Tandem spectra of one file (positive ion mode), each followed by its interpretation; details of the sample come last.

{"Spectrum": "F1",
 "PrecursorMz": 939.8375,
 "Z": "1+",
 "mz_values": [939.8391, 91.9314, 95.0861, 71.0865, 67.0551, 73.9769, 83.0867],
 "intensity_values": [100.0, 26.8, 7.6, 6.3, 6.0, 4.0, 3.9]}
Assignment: Ion formula probably C56H111N2O8+. This scan alone may not settle the call. It comes off at 1059 s.

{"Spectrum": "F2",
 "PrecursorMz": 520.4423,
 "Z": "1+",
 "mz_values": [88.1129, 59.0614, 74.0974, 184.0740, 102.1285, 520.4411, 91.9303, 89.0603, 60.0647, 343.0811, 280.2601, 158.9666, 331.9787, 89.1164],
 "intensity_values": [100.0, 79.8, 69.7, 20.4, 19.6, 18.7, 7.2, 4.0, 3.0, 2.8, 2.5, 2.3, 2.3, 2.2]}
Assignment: Low-mass fragments fit 102.1285 C6H16N+, 88.1129 C5H14N+, 74.0974 C4H12N+, 59.0614 C2H7N2+. It comes off at 1063 s.

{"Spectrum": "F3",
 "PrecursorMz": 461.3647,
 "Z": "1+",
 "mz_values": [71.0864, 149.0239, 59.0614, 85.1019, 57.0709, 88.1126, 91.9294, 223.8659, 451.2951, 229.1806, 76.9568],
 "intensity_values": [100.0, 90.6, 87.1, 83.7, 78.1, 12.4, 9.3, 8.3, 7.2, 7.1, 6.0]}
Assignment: [M+H]+ of C29H48O4; a weak lead is CC(C)CCCCCCCCOC(=O)c1ccccc1C(=O)OCCCCCCCC(C)C or something close to it. It comes off at 1065 s.
Assigned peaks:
229.1806: C13H25O3+
149.0239: C8H5O3+
85.1019: C6H13+
71.0864: C5H11+
57.0709: C4H9+
Structure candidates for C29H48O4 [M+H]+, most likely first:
CC(C)CCCCCCCCOC(=O)c1ccccc1C(=O)OCCCCCCCC(C)C 0.08
1-O-decyl 2-O-undecyl benzene-1,2-dicarboxylate, CCCCCCCCCCCOC(=O)c1ccccc1C(=O)OCCCCCCCCCC 0.08
CC(C)CCCCCCCCCCOC(=O)c1ccccc1C(=O)OCCCCCC(C)C 0.05
1-O-decyl 2-O-(9-methyldecyl) benzene-1,2-dicarboxylate, CCCCCCCCCCOC(=O)c1ccccc1C(=O)OCCCCCCCCC(C)C 0.04
2-O-(8-methylnonyl) 1-O-undecyl benzene-1,2-dicarboxylate, CCCCCCCCCCCOC(=O)c1ccccc1C(=O)OCCCCCCCC(C)C 0.03
none of these 0.72

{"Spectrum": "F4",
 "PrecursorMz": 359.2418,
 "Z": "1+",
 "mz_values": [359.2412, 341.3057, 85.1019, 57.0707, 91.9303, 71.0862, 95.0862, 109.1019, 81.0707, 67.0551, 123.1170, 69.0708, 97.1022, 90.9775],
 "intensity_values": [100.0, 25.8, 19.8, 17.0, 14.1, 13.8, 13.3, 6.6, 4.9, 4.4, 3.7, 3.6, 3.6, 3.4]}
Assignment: Ion C17H36NaO6+, likely [M+Na]+ of C17H36O6; structure open. Another ion of the same compound would help confirm this. It comes off at 1072 s.
Assigned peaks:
359.2412: precursor
123.1170: C9H15+
109.1019: C8H13+
97.1022: C7H13+
95.0862: C7H11+
85.1019: C6H13+
81.0707: C6H9+
71.0862: C5H11+
69.0708: C5H9+
67.0551: C5H7+
57.0707: C4H9+

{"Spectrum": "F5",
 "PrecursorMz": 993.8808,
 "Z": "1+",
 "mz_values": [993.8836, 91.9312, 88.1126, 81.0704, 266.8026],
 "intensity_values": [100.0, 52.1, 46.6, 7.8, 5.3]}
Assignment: Ion formula C63H118NaO6+; adduct and structure open. Another ion of the same compound would help confirm this. It comes off at 1073 s.

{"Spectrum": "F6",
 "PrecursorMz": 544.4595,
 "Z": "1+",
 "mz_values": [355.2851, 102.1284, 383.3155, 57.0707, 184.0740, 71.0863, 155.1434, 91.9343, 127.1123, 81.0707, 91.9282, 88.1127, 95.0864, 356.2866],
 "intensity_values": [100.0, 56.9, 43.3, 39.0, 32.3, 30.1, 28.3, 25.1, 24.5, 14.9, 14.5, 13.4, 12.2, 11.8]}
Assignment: Candidate ion formulas, none certain: C31H62NO6+, score 0.67. Assuming C31H62NO6+: fragment formulas: 383.3155 C23H43O4+, 355.2851 C21H39O4+, 155.1434 C10H19O+, 127.1123 C8H15O+, 95.0864 C7H11+, 81.0707 C6H9+, 71.0863 C5H11+, 57.0707 C4H9+. It comes off at 1075 s.

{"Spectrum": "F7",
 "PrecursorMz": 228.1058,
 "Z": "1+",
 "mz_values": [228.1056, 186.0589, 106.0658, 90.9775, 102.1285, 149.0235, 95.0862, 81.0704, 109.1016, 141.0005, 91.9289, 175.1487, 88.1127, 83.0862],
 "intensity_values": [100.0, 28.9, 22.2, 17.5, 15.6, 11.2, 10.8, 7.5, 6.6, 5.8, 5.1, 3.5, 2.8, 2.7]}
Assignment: Mass differences fit C3H6 to 186.0589. Low-mass fragments fit 109.1016 C8H13+, 106.0658 C7H8N+, 102.1285 C6H16N+, 95.0862 C7H11+, 88.1127 C5H14N+, 83.0862 C6H11+, 81.0704 C6H9+. It comes off at 1076 s.

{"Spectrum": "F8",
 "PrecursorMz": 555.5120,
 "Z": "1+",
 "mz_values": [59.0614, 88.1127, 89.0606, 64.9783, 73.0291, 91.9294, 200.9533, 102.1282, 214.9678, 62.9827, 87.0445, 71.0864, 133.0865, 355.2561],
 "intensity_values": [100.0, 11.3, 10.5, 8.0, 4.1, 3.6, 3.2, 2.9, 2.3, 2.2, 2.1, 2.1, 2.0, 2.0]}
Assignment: Candidate ion formulas, none certain: C33H67N2O4+, score 0.61. The first would be C33H66N2O4 as [M+H]+. Assuming C33H67N2O4+: main product ions: 88.1127 C5H14N+, 73.0291 C3H5O2+, 59.0614 C2H7N2+. It comes off at 1077 s.

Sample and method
Organism: Homo sapiens
MS platform: Q-Exactive
Study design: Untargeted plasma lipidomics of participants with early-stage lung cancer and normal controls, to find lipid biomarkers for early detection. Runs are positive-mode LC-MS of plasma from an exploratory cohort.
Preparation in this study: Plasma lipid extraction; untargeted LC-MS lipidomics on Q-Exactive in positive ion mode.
Material: plasma
Clinical group: early-stage lung cancer
Method: positive mode LC-MS, Q-Exactive
Dataset: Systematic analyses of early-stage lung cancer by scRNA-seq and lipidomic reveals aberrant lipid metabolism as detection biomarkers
